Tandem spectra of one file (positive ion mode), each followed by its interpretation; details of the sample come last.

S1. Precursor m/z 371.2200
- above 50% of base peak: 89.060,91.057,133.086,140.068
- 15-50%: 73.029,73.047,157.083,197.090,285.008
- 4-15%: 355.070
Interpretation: By mass alone: 89.060 C4H9O2+, 73.029 C3H5O2+. Possible markers: 89.060 (polyethylene glycol unit). Elutes at 0.7 min.

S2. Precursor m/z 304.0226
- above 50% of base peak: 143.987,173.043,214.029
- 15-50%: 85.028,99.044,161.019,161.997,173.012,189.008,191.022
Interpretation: Formula candidates: C9H10N3O7S+ (score 0.49, explains 88%). By mass alone: 85.028 C4H5O2+. Elutes at 0.5 min.

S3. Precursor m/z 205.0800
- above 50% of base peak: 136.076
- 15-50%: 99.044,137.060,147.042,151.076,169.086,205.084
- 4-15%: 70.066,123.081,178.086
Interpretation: Not annotated. Elutes at 1.3 min.

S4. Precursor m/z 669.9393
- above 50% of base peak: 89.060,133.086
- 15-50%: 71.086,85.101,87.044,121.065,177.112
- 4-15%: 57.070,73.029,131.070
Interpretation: By mass alone: 89.060 C4H9O2+, 87.044 C4H7O2+, 85.101 C6H13+, 73.029 C3H5O2+, 71.086 C5H11+, 57.070 C4H9+. Possible markers: 89.060 (polyethylene glycol unit). Elutes at 4.3 min.

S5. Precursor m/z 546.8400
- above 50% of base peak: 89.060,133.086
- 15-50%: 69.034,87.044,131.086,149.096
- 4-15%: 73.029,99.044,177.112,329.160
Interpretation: By mass alone: 131.086 C10H11+, 89.060 C4H9O2+, 87.044 C4H7O2+, 73.029 C3H5O2+, 69.034 C4H5O+. Possible markers: 89.060 (polyethylene glycol unit). Elutes at 2.5 min.

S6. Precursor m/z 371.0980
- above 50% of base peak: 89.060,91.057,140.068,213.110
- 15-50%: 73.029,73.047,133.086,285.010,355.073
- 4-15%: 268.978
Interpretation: By mass alone: 89.060 C4H9O2+, 73.029 C3H5O2+. Possible markers: 89.060 (polyethylene glycol unit). Elutes at 1.2 min.

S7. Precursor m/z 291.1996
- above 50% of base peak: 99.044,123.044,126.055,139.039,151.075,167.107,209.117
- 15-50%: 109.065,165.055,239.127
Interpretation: Unknown. Elutes at 1.3 min.

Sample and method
Source: Homo sapiens
MS platform: Q Exactive
Material: oral cavity swab
Method: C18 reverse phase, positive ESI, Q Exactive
Extract: ethanol-water (9:1)
Time: day 4
Accession: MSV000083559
